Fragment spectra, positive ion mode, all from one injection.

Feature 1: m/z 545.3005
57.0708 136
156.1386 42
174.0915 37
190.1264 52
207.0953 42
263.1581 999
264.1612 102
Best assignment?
Low-mass fragments fit 57.0708 C4H9+. Ranked ion formulas (unconfirmed): C25H45N4O7S+ (score 0.09, explains 100%). Observed at 1905 s.

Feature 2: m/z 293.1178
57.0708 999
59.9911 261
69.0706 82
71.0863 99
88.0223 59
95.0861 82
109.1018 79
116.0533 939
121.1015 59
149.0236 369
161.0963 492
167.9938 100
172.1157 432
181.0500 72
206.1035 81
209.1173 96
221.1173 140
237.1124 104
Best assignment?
Tentative composition C19H17O3+. The call may need more than this one scan. Observed at 1905 s.

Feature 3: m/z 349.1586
57.0707 202 C4H9+
70.0660 495 C4H8N+
71.0862 90 C5H11+
114.0917 90 C6H12NO+
119.0858 82 C9H11+
146.0966 103 C10H12N+
149.0231 79 C8H5O3+
170.0968 332
171.1046 178
172.0761 300 C11H10NO+
174.0918 766
175.0950 90
186.0915 91 C12H12NO+
202.0865 180 C12H12NO2+
234.0589 348 C12H12NO2S+
252.0689 122
303.1170 218 C16H19N2O2S+ (loss of C2H6O)
349.1584 999 precursor
What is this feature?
Ion C18H25N2O3S+, likely [M+H]+ of C18H24N2O3S; structure open. (p = 0.75). Observed at 1904 s.

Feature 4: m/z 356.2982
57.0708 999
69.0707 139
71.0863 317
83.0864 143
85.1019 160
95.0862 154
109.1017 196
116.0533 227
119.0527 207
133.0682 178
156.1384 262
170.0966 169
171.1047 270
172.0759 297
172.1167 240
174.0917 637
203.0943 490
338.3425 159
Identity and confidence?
Low-mass fragments fit 109.1017 C8H13+, 95.0862 C7H11+, 85.1019 C6H13+, 83.0864 C6H11+, 71.0863 C5H11+, 69.0707 C5H9+, 57.0708 C4H9+. Observed at 1903 s.

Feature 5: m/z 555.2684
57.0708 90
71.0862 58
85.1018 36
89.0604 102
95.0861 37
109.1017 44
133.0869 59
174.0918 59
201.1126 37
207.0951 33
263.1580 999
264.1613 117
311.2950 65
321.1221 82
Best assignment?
Low-mass fragments fit 133.0869 C6H13O3+, 89.0604 C4H9O2+, 71.0862 C5H11+, 57.0708 C4H9+. Observed at 1903 s.

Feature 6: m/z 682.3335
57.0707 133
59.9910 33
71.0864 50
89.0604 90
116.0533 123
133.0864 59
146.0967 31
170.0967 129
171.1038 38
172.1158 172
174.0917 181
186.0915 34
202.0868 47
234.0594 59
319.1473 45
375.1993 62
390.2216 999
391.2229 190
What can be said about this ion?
Low-mass fragments fit 133.0864 C6H13O3+, 89.0604 C4H9O2+, 57.0707 C4H9+. Observed at 1906 s.

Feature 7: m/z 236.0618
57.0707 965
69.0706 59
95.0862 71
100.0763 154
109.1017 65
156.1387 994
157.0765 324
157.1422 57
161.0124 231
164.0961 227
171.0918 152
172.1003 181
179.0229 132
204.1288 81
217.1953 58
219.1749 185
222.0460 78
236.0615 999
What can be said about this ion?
Low-mass fragments fit 157.0765 C10H9N2+. Observed at 1903 s.

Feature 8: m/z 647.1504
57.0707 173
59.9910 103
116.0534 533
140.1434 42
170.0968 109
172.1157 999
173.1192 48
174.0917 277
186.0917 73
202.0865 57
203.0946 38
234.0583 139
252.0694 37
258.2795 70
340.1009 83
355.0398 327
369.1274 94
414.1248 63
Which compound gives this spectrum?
Low-mass fragments fit 57.0707 C4H9+. Observed at 1908 s.

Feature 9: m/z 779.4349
57.0708 41 C4H9+
95.0865 40
170.0968 70
171.1050 45
174.0916 162
186.0917 42 C12H12NO+
202.0865 34
234.0585 39
375.1978 70
390.2216 999
391.2232 168
Which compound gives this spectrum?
Tentative composition C42H63N6O4S2+. Another ion of the same compound would help confirm this. (p = 0.66). Observed at 1909 s.

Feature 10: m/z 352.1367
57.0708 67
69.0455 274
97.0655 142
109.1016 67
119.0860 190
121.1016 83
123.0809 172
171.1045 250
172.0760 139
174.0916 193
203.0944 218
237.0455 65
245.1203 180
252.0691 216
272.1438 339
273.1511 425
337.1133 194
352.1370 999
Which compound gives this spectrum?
Low-mass fragments fit 123.0809 C8H11O+, 121.1016 C9H13+, 119.0860 C9H11+, 109.1016 C8H13+, 97.0655 C6H9O+, 69.0455 C3H5N2+, 57.0708 C4H9+. Ranked ion formulas (unconfirmed): C13H26N3O4S2+ (score 0.11, explains 85%). Observed at 1910 s.

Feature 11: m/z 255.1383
57.0707 435 C4H9+
69.0707 291 C5H9+
71.0863 236 C5H11+
81.0706 217 C6H9+
83.0862 340 C6H11+
88.0222 504
95.0862 248 C7H11+
97.1018 253 C7H13+
109.1017 267 C8H13+
119.0859 812 C9H11+
123.1172 188 C9H15+
135.1169 168 C10H15+
177.0914 698 C11H13O2+ (loss of C6H6)
195.1384 211
219.1747 194
239.0413 999
240.0442 595
255.1378 651 precursor
What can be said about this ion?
Ion C17H19O2+, likely [M+H]+ of C17H18O2; structure open. (p = 0.82). Observed at 1905 s.

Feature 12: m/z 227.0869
57.0708 212 C4H9+
60.0452 50
69.0707 121 C5H9+
71.0864 73 C5H11+
81.0706 35
83.0862 83 C6H11+
85.1019 43 C6H13+
95.0862 43 C7H11+
97.1019 59 C7H13+
109.1017 35
114.9619 999 H4O3PS+
171.0243 248 C4H12O3PS+ (loss of C4H8)
204.1291 52
What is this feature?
Tentative composition C8H20O3PS+. (p = 0.57). Observed at 1902 s.
Possible structures for C8H19O3PS [M+H]+ (probability): 0.38 CCCCOP(O)(=S)OCCCC | 0.05 CC(C)COP(O)(=S)OCC(C)C | 0.57 other

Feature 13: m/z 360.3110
57.0708 558 C4H9+
58.0659 255
69.0707 521 C5H9+
81.0706 315 C6H9+
83.0863 385 C6H11+
91.0549 951 C7H7+
95.0862 556 C7H11+
97.1018 244 C7H13+
101.0604 235 C5H9O2+
109.0654 248 C7H9O+
109.1017 816 C8H13+
111.1174 249 C8H15+
119.0860 281 C9H11+
123.1173 502 C9H15+
137.1328 269 C10H17+
174.0917 255
268.3002 999 C18H38N+ (loss of C2H4O4)
304.1529 460
What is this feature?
Tentative composition C20H42NO4+. (p = 0.84). Observed at 1910 s.

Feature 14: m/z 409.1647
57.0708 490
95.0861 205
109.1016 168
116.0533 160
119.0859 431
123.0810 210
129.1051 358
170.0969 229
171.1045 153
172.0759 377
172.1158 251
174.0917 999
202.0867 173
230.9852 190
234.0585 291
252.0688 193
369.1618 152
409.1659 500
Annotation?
Low-mass fragments fit 123.0810 C8H11O+, 119.0859 C9H11+, 109.1016 C8H13+, 95.0861 C7H11+, 57.0708 C4H9+. Ranked ion formulas (unconfirmed): C16H29N2O8S+ (score 0.12, explains 76%). Observed at 1907 s.

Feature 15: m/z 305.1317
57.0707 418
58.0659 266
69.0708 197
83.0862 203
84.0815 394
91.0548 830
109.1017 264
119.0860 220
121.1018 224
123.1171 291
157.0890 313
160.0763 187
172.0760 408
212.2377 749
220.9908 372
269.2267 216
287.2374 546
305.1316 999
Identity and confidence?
Low-mass fragments fit 123.1171 C9H15+, 121.1018 C9H13+, 119.0860 C9H11+, 109.1017 C8H13+, 91.0548 C7H7+, 84.0815 C5H10N+, 83.0862 C6H11+, 69.0708 C5H9+, 58.0659 C3H8N+, 57.0707 C4H9+. Often a marker: 91.0548 (benzyl or tropylium), 84.0815 (lysine or pipecolate immonium); isomers are possible. Observed at 1910 s.

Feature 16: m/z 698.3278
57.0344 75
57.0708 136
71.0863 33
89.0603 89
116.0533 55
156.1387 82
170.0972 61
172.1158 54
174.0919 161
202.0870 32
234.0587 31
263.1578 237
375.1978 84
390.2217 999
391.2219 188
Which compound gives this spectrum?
Low-mass fragments fit 89.0603 C4H9O2+, 57.0708 C4H9+, 57.0344 C3H5O+. Observed at 1906 s.

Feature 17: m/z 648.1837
116.0534 380 C5H10NS+
146.0970 51 C10H12N+
170.0967 163
172.1158 999 C9H18NS+
173.1192 117
174.0917 469
186.0917 121 C12H12NO+
202.0867 113 C12H12NO2+
203.0941 74 C10H19S2+
234.0587 258 C12H12NO2S+ (piece *S(=O)(=O)c1cccc2c(N(C)C)cccc12)
252.0691 75
258.2795 74
340.1007 189
355.0398 400
356.0423 159
357.0375 320 C17H13N2O3S2+
369.1272 382 C20H21N2O3S+
414.1250 326
Identity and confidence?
Likely N,o-didansyl-tyrosine, CN(C)c1cccc2c(S(=O)(=O)NC(Cc3ccc(OS(=O)(=O)c4cccc5c(N(C)C)cccc45)cc3)C(=O)O)cccc12 (C33H33N3O7S2, [M+H]+). (p = 0.73). Observed at 1905 s.
Possible structures for C33H33N3O7S2 [M+H]+ (probability): 0.73 N,o-didansyl-tyrosine, CN(C)c1cccc2c(S(=O)(=O)NC(Cc3ccc(OS(=O)(=O)c4cccc5c(N(C)C)cccc45)cc3)C(=O)O)cccc12 | 0.27 other

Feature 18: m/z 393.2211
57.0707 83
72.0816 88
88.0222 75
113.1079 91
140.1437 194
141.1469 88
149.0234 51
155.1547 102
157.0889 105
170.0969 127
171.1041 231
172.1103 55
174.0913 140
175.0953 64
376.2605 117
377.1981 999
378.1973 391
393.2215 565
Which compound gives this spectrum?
Low-mass fragments fit 155.1547 C9H19N2+, 140.1437 C9H18N+, 113.1079 C6H13N2+, 72.0816 C4H10N+, 57.0707 C4H9+. Observed at 1905 s.

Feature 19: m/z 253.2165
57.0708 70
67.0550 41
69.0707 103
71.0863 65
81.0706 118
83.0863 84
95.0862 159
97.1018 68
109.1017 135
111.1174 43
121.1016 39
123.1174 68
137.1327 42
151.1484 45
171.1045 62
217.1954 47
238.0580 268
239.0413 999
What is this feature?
Ion formula C16H29O2+; adduct and structure open. Much of the strong signal is not assigned to this ion. Observed at 1909 s.

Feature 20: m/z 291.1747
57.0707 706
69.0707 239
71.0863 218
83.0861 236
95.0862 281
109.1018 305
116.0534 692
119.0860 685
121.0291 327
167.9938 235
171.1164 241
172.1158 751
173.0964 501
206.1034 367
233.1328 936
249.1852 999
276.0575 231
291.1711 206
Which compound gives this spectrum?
Low-mass fragments fit 119.0860 C9H11+, 109.1018 C8H13+, 95.0862 C7H11+, 83.0861 C6H11+, 71.0863 C5H11+, 69.0707 C5H9+, 57.0707 C4H9+. Observed at 1904 s.

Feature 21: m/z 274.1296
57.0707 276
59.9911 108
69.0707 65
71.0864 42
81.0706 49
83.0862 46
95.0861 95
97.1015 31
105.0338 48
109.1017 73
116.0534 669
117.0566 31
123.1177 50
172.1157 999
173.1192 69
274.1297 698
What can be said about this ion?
Ranked ion formulas (unconfirmed): C13H24NOS2+ (score 0.86, explains 85%). If right, neutral C13H23NOS2, [M+H]+. If C13H24NOS2+: main product ions: 172.1157 C9H18NS+, 123.1177 C9H15+, 116.0534 C5H10NS+, 109.1017 C8H13+, 105.0338 C7H5O+, 95.0861 C7H11+, 83.0862 C6H11+, 81.0706 C6H9+, 71.0864 C5H11+, 69.0707 C5H9+, 59.9911 CH2NS+, 57.0707 C4H9+. Observed at 1908 s.

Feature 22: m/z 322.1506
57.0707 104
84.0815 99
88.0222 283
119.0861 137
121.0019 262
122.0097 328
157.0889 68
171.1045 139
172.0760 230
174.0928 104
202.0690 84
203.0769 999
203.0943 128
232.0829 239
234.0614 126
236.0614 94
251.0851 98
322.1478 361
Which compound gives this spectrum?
Low-mass fragments fit 119.0861 C9H11+, 84.0815 C5H10N+, 57.0707 C4H9+. Observed at 1907 s.

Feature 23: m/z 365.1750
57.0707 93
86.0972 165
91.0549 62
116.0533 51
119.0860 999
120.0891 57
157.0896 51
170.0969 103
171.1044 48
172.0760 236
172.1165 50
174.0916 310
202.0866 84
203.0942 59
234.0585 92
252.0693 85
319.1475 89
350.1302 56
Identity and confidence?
Low-mass fragments fit 119.0860 C9H11+, 91.0549 C7H7+, 86.0972 C5H12N+, 57.0707 C4H9+. Often a marker: 86.0972 (leucine or isoleucine immonium); isomers are possible. Ranked ion formulas (unconfirmed): C15H29N2O6S+ (score 0.09, explains 86%). Observed at 1906 s.

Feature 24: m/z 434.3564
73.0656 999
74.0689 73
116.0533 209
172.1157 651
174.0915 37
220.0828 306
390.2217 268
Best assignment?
Tentative composition C24H49O6+. What was isolated is the M+1 isotope of that ion. Observed at 1906 s.

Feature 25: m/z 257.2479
55.0550 203 C4H7+
57.0708 847 C4H9+
58.0660 999
62.0608 309
69.0707 466 C5H9+
71.0863 706 C5H11+
81.0705 332 C6H9+
83.0862 457 C6H11+
85.1021 316 C6H13+
88.0222 185
89.0603 176
95.0861 460 C7H11+
97.1019 293 C7H13+
99.0811 287 C6H11O+
109.1018 529 C8H13+
119.0861 191
123.1171 275 C9H15+
240.2691 218
Which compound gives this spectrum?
Ion C16H33O2+, likely [M+H]+ of C16H32O2; structure open. (p = 0.97). Observed at 1907 s.

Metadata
Source given for the study: environmental samples
Method: amino acid targeted analysis
Material: fracking fluid
Project: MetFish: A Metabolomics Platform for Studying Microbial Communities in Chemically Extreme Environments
